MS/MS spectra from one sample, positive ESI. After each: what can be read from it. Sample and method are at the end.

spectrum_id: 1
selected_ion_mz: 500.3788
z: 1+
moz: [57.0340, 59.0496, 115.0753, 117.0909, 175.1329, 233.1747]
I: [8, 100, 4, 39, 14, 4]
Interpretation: [M+NH4]+ of C24H50O9, probably PPG (8), CC(O)COC(C)COC(C)COC(C)COC(C)COC(C)COC(C)COC(C)CO. Likely class: Organooxygen compounds. Observed at 271 s.
Fragment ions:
  233.1747 = C12H25O4+
  175.1329 = C9H19O3+
  117.0909 = C6H13O2+
  115.0753 = C6H11O2+
  59.0496 = C3H7O+
  57.0340 = C3H5O+
Chance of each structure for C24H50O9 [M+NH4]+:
  PPG (8), CC(O)COC(C)COC(C)COC(C)COC(C)COC(C)COC(C)COC(C)CO, p=72%
  CC(O)COC(C)COC(C)COC(C)COCC(C)OCC(C)OCC(C)OCC(C)O, p=6%
  other, p=22%

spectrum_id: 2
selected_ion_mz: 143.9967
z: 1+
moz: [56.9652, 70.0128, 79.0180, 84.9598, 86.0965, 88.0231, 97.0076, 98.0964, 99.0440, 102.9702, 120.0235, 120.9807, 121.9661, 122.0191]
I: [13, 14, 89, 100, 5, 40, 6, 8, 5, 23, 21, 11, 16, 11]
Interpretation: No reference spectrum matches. No formula scored well. Low-mass fragments fit 79.0180 C5H3O+. Observed at 271 s.

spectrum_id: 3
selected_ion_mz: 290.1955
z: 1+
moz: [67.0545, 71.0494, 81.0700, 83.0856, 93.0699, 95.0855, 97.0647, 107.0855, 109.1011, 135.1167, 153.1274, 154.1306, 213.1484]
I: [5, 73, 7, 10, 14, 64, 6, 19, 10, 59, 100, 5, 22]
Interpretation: Ion C14H28NO5+, likely [M+NH4]+ of C14H24O5; structure open. Observed at 271 s.
Fragment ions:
  213.1484 = C12H21O3+ (C2H7NO2 lost)
  153.1274 = C10H17O+
  135.1167 = C10H15+
  109.1011 = C8H13+
  107.0855 = C8H11+
  97.0647 = C6H9O+
  95.0855 = C7H11+
  93.0699 = C7H9+
  83.0856 = C6H11+
  81.0700 = C6H9+
  71.0494 = C4H7O+
  67.0545 = C5H7+

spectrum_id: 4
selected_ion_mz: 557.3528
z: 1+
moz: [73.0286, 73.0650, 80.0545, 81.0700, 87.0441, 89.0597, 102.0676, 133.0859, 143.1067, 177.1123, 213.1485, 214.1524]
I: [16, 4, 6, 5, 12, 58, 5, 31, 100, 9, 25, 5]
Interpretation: [M+H]+ of C26H52O12, probably CCCCCC(=O)OCCOCCOCCOCCOCCOCCOCCOCCOCCOCCO. Likely class: Fatty Acyls. Observed at 273 s.
Fragment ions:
  213.1485 = C12H21O3+
  177.1123 = C8H17O4+ from *CCOCCOCCOCCO
  143.1067 = C8H15O2+ from *CCOC(=O)CCCCC
  89.0597 = C4H9O2+ from *CCOCCO
  87.0441 = C4H7O2+
  81.0700 = C6H9+
  73.0650 = C4H9O+
  73.0286 = C3H5O2+
Chance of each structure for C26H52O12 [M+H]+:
  CCCCCC(=O)OCCOCCOCCOCCOCCOCCOCCOCCOCCOCCO, p=71%
  other, p=29%

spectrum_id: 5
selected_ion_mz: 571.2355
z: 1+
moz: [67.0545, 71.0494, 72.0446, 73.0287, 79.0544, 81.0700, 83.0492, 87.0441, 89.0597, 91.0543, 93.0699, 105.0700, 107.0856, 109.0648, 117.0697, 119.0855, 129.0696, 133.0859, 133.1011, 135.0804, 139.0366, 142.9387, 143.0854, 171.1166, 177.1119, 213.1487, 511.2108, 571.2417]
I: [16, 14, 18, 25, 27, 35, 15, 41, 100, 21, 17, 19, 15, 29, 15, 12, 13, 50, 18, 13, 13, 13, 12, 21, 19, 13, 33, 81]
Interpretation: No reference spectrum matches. Candidate ion formulas, none certain: C22H39N2O15+ 0.22. Low-mass fragments fit 171.1166 C13H15+, 143.0854 C11H11+, 135.0804 C9H11O+, 129.0696 C10H9+, 119.0855 C9H11+, 117.0697 C9H9+, 109.0648 C7H9O+, 107.0856 C8H11+, 105.0700 C8H9+, 93.0699 C7H9+, 91.0543 C7H7+, 89.0597 C4H9O2+, 87.0441 C4H7O2+, 83.0492 C5H7O+, 81.0700 C6H9+, 79.0544 C6H7+, 73.0287 C3H5O2+, 72.0446 C3H6NO+, 71.0494 C4H7O+, 67.0545 C5H7+. Often a marker: 91.0543 (benzyl or tropylium), 89.0597 (polyethylene glycol unit); isomers are possible. Observed at 272 s.

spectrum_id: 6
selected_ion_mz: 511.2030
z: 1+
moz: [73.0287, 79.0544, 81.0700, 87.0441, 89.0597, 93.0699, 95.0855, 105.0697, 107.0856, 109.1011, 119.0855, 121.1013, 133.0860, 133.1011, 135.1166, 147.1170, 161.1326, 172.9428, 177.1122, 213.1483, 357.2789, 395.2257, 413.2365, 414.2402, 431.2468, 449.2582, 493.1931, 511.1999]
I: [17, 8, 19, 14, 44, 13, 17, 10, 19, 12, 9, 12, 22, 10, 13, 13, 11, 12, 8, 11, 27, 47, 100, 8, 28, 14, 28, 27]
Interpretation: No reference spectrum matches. No formula scored well. Losses from the precursor: H2O to 493.1931, SO3 to 431.2468. Low-mass fragments fit 161.1326 C12H17+, 147.1170 C11H15+, 135.1166 C10H15+, 121.1013 C9H13+, 119.0855 C9H11+, 109.1011 C8H13+, 107.0856 C8H11+, 105.0697 C8H9+, 95.0855 C7H11+, 93.0699 C7H9+, 89.0597 C4H9O2+, 87.0441 C4H7O2+, 81.0700 C6H9+, 79.0544 C6H7+, 73.0287 C3H5O2+. Often a marker: 89.0597 (polyethylene glycol unit); isomers are possible. Observed at 270 s.

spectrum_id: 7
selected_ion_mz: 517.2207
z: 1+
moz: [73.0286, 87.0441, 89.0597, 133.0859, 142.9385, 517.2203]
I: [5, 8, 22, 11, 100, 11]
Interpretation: Best ion formula, uncertain: C26H38NaO7S+. This ion alone may not settle the call. Much of the strong signal is not assigned to this ion. Observed at 270 s.

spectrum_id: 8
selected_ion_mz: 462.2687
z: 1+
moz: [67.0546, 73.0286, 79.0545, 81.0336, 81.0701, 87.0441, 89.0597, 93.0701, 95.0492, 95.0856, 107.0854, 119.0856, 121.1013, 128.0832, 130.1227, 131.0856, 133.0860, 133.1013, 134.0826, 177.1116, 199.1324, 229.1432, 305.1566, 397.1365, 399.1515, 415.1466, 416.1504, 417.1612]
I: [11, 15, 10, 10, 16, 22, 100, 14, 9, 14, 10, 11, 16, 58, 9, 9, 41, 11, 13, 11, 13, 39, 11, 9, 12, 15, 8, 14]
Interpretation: Best ion formula, uncertain: C22H40NO9+. This ion alone may not settle the call. Observed at 272 s.
Fragment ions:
  229.1432 = C12H21O4+
  199.1324 = C11H19O3+
  177.1116 = C8H17O4+
  131.0856 = C10H11+
  121.1013 = C9H13+
  119.0856 = C9H11+
  107.0854 = C8H11+
  95.0856 = C7H11+
  95.0492 = C6H7O+
  93.0701 = C7H9+
  89.0597 = C4H9O2+
  87.0441 = C4H7O2+
  81.0701 = C6H9+
  81.0336 = C5H5O+
  79.0545 = C6H7+
  73.0286 = C3H5O2+
  67.0546 = C5H7+

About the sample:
Source: Homo sapiens
Instrument: Q Exactive
Study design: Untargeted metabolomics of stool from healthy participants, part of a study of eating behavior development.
Method: C18 RP-UHPLC, Q Exactive, positive mode
Extract: ethanol-water (9:1)
Material: stool
Clinical group: healthy
Project: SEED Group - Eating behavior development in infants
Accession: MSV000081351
